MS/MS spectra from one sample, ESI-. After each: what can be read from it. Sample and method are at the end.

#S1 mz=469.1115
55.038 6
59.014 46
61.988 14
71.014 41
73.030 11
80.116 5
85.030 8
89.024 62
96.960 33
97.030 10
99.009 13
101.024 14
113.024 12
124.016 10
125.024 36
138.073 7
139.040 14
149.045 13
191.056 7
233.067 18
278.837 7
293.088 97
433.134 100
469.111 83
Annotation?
Ion formula C18H26ClO12-; adduct and structure open. Class: Organooxygen compounds. Collision energy 27.5.
Peaks:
  m/z 59.014 C2H3O2-
  m/z 71.014 C3H3O2-
  m/z 73.030 C3H5O2-
  m/z 85.030 C4H5O2-
  m/z 89.024 C3H5O3-
  m/z 97.030 C5H5O2-
  m/z 99.009 C4H3O3-
  m/z 101.024 C4H5O3-
  m/z 113.024 C5H5O3-
  m/z 125.024 C6H5O3-
  m/z 139.040 C7H7O3-
  m/z 149.045 C5H9O5-
  m/z 191.056 C7H11O6-
  m/z 233.067 C9H13O7-
  m/z 293.088 C11H17O9-
  m/z 469.111 precursor

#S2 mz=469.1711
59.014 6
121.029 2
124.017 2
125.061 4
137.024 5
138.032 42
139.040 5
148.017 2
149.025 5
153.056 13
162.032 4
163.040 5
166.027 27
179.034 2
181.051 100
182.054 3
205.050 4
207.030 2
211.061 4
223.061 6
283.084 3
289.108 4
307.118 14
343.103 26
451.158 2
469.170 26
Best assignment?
C22H29O11-; most likely C22H30O11 as [M-H]-. No structure assigned. Collision energy 27.5.
Peaks:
  m/z 59.014 C2H3O2-
  m/z 137.024 C7H5O3-
  m/z 138.032 C7H6O3-•
  m/z 139.040 C7H7O3-
  m/z 149.025 C8H5O3-
  m/z 153.056 C8H9O3-
  m/z 163.040 C9H7O3-
  m/z 166.027 C8H6O4-•
  m/z 181.051 C9H9O4-
  m/z 205.050 C11H9O4-
  m/z 223.061 C11H11O5-
  m/z 307.118 C16H19O6-
  m/z 343.103 C15H19O9-
  m/z 469.170 precursor

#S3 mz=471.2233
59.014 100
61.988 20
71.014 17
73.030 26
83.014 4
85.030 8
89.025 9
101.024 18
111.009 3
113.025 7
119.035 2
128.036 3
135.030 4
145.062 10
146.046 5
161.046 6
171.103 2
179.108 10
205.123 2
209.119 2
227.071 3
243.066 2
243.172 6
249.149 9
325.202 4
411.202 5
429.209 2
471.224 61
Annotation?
Best ion formula, uncertain: C23H35O10-. Collision energy 27.5.
Peaks:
  m/z 59.014 C2H3O2-
  m/z 71.014 C3H3O2-
  m/z 73.030 C3H5O2-
  m/z 83.014 C4H3O2-
  m/z 85.030 C4H5O2-
  m/z 89.025 C3H5O3-
  m/z 101.024 C4H5O3-
  m/z 113.025 C5H5O3-
  m/z 161.046 C6H9O5-
  m/z 179.108 C11H15O2-
  m/z 249.149 C15H21O3-
  m/z 325.202 C18H29O5-
  m/z 471.224 precursor

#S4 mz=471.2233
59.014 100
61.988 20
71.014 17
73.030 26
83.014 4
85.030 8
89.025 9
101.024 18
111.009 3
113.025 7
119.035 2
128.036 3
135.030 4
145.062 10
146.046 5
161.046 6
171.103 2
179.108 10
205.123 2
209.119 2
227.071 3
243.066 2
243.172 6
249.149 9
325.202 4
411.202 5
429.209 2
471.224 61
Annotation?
Best ion formula, uncertain: C23H35O10-. Collision energy 27.5.
Peaks:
  m/z 59.014 C2H3O2-
  m/z 71.014 C3H3O2-
  m/z 73.030 C3H5O2-
  m/z 83.014 C4H3O2-
  m/z 85.030 C4H5O2-
  m/z 89.025 C3H5O3-
  m/z 101.024 C4H5O3-
  m/z 113.025 C5H5O3-
  m/z 161.046 C6H9O5-
  m/z 179.108 C11H15O2-
  m/z 249.149 C15H21O3-
  m/z 325.202 C18H29O5-
  m/z 471.224 precursor

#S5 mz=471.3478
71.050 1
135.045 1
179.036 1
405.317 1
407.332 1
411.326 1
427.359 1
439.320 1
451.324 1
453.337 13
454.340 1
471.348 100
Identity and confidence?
[M-H]- of C30H48O4; a weak lead is Pomolic acid, CC1CCC2(C(=O)O)CCC3(C)C(=CCC4C5(C)CCC(O)C(C)(C)C5CCC43C)C2C1(C)O or something close to it. Class: Prenol lipids. Collision energy 27.5.
Ranked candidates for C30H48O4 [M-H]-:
  Pomolic acid, CC1CCC2(C(=O)O)CCC3(C)C(=CCC4C5(C)CCC(O)C(C)(C)C5CCC43C)C2C1(C)O (0.17)
  CC1CCC2(C(=O)O)CC(O)C3(C)C(=CCC4C5(C)CCC(O)C(C)(C)C5CCC43C)C2C1C (0.10)
  Siaresinol, CC1(C)CCC2(C(=O)O)CCC3(C)C(=CCC4C5(C)CCC(O)C(C)(C)C5CCC43C)C2C1O (0.05)
  Lycernuic acid A, CC12CCC3C(C)(CCC(O)C3(C)C(=O)O)C1CCC1C(=CCC3C(C)(C)C(O)CCC13C)C2 (0.04)
  other (0.64)
Peaks:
  m/z 71.050 C4H7O-
  m/z 179.036 C9H7O4-
  m/z 407.332 C29H43O- (CH2O2 + H2O lost)
  m/z 427.359 C29H47O2- (CO2 lost)
  m/z 453.337 C30H45O3- (H2O lost)
  m/z 471.348 precursor

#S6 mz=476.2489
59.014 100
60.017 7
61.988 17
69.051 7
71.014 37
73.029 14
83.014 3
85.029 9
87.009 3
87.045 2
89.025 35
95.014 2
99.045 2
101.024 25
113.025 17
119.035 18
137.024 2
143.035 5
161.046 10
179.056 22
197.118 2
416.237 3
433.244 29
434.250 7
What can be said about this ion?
Precursor loses HNCO to 433.244. By mass alone: 161.046 C6H9O5-, 119.035 C4H7O4-, 113.025 C5H5O3-, 101.024 C4H5O3-, 89.025 C3H5O3-, 85.029 C4H5O2-, 73.029 C3H5O2-, 71.014 C3H3O2-, 59.014 C2H3O2-. Possible markers: 113.025 (hexuronic acid or hexose fragment), 89.025 (lactate). Ranked ion formulas (unconfirmed): C22H38NO10- (score 0.43, explains 85%). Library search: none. Collision energy 27.5.

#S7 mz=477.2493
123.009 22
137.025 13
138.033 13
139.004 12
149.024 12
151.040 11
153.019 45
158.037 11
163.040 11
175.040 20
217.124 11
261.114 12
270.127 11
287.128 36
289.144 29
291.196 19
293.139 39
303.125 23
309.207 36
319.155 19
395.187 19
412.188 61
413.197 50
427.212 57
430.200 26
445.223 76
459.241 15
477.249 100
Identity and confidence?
C26H37O8-; most likely C26H38O8 as [M-H]-. No structure assigned. Collision energy 27.5.
Peaks:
  m/z 137.025 C7H5O3-
  m/z 138.033 C7H6O3-•
  m/z 149.024 C8H5O3-
  m/z 151.040 C8H7O3-
  m/z 153.019 C7H5O4-
  m/z 158.037 C10H6O2-•
  m/z 163.040 C9H7O3-
  m/z 175.040 C10H7O3-
  m/z 217.124 C14H17O2-
  m/z 261.114 C15H17O4-
  m/z 270.127 C17H18O3-•
  m/z 287.128 C17H19O4-
  m/z 289.144 C17H21O4-
  m/z 291.196 C18H27O3-
  m/z 293.139 C16H21O5-
  m/z 303.125 C17H19O5-
  m/z 309.207 C18H29O4-
  m/z 319.155 C18H23O5-
  m/z 395.187 C24H27O5- (C2H10O3 lost)
  m/z 412.188 C24H28O6-•
  m/z 413.197 C24H29O6- (C2H8O2 lost)
  m/z 427.212 C25H31O6- (CH6O2 lost)
  m/z 430.200 C24H30O7-•
  m/z 445.223 C25H33O7- (CH4O lost)
  m/z 459.241 C26H35O7- (H2O lost)
  m/z 477.249 precursor

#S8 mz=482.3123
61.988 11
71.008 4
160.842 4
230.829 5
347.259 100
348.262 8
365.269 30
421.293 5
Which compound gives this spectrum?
Best ion formula, uncertain: C26H44NO7-. Collision energy 27.5.
Peaks:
  m/z 347.259 C22H35O3-

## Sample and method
Species named by the depositors: Rostellularia procumbens
Instrument: Q Exactive
Project: Reference metabolome of Rostellularia procumbens, several tissues, redundant spectra removed
